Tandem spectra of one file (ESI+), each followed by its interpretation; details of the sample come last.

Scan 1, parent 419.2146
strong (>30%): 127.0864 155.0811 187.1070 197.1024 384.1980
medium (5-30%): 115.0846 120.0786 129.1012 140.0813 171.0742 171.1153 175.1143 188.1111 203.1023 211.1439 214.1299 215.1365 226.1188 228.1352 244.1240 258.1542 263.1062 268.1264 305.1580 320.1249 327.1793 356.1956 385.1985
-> Low-mass fragments fit 171.1153 C13H15+, 127.0864 C6H11N2O+. Elutes at 123 s.

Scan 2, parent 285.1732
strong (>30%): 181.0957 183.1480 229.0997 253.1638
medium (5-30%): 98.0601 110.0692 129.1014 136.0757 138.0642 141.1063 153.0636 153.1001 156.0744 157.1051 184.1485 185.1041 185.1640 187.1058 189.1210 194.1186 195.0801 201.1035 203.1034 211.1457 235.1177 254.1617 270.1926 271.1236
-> Low-mass fragments fit 136.0757 C8H10NO+, 98.0601 C5H8NO+. Elutes at 123 s.

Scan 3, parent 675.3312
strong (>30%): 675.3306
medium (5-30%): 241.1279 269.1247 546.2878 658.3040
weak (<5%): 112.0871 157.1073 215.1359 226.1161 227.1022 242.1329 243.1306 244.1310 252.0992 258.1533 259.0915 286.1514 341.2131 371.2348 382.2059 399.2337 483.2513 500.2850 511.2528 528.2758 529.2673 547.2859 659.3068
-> Likely formula C27H46N8O12 ([M+H]+, ion C27H47N8O12+). Likely class: Polypeptides. Confidence 0.88. Elutes at 128 s.
Annotated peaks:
  157.1073: C6H13N4O+
  226.1161: C10H16N3O3+
  244.1310: C15H18NO2+
  252.0992: C16H14NO2+
  258.1533: C10H20N5O3+
  675.3306: C27H47N8O12+ (precursor)
Candidates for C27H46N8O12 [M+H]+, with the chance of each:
  CC(C)CC(NC(=O)C(CCC(=O)O)NC(=O)C(N)CCCN=C(N)N)C(=O)NC(CCC(=O)O)C(=O)NC(CCC(=O)O)C(=O)O (0.16)
  CCC(C)C(NC(=O)C(CCC(=O)O)NC(=O)C(N)CCCNC(=N)N)C(=O)NC(CCC(=O)O)C(=O)NC(CCC(=O)O)C(=O)O (in silico) (0.05)
  none of these (0.79)

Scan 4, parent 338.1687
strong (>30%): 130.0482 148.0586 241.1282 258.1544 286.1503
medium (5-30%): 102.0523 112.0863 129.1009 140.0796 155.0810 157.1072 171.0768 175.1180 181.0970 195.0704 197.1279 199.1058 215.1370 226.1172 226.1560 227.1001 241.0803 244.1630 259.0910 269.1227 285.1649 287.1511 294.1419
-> Low-mass fragments fit 130.0482 C5H8NO3+. Elutes at 128 s.

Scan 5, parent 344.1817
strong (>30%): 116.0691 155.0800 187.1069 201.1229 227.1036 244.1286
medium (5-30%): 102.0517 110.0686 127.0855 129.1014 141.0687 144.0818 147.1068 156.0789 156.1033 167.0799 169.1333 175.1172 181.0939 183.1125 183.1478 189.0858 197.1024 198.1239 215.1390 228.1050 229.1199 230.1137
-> Best ion formula, uncertain: C15H26N3O6+. Confidence 0.87. Elutes at 130 s.
Annotated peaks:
  116.0691: C5H10NO2+
  127.0855: C6H11N2O+
  129.1014: C6H13N2O+
  141.0687: C11H9+
  155.0800: C7H11N2O2+
  156.0789: C11H10N+
  167.0799: C8H11N2O2+
  169.1333: C9H17N2O+
  183.1125: C9H15N2O2+
  183.1478: C10H19N2O+
  187.1069: C8H15N2O3+
  189.0858: C7H13N2O4+
  201.1229: C9H17N2O3+
  227.1036: C13H13N3O+•
  229.1199: C13H15N3O+•

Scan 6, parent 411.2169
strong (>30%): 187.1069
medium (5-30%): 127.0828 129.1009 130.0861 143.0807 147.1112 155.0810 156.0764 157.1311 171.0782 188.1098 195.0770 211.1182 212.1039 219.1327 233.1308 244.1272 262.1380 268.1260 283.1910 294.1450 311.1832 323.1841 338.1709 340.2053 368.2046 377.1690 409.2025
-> Low-mass fragments fit 147.1112 C6H15N2O2+, 130.0861 C6H12NO2+. Elutes at 134 s.

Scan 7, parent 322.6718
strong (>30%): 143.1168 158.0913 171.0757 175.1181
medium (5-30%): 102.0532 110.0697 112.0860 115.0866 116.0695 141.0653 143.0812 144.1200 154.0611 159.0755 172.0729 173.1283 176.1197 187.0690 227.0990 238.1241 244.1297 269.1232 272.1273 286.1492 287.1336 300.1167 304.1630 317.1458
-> Low-mass fragments fit 116.0695 C5H10NO2+, 115.0866 C5H11N2O+, 102.0532 C4H8NO2+. Elutes at 136 s.

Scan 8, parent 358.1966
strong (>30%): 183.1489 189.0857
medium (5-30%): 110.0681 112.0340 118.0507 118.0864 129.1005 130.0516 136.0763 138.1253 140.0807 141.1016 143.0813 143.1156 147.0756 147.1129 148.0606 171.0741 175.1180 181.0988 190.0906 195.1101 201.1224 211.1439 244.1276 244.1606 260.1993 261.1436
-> Likely formula C16H27N3O6 ([M+H]+, ion C16H28N3O6+). Confidence 0.89. Elutes at 143 s.
Annotated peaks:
  118.0864: C5H12NO2+
  129.1005: C6H13N2O+
  140.0807: C6H10N3O+
  141.1016: C7H13N2O+
  143.0813: C6H11N2O2+
  147.0756: C5H11N2O3+
  171.0741: C7H11N2O3+
  181.0988: C14H13+
  183.1489: C10H19N2O+
  189.0857: C7H13N2O4+
  195.1101: C10H15N2O2+
  201.1224: C9H17N2O3+
  211.1439: C11H19N2O2+
  244.1276: C10H18N3O4+
  261.1436: C11H21N2O5+ loss of C5H7NO

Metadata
Sample origin: Cutibacterium acnes and Staphylococcus aureus
MS platform: maXis
Strain: KPA171202 and JE2
Treatment: coculture
Setting: anaerobic culture
Material: culture supernatant XAD16 extract
Method: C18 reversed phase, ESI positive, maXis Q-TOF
Medium: BHI liquid medium
Data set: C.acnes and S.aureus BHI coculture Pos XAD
Keywords: S. aureus, C. acnes, Coculture, skin microorganism
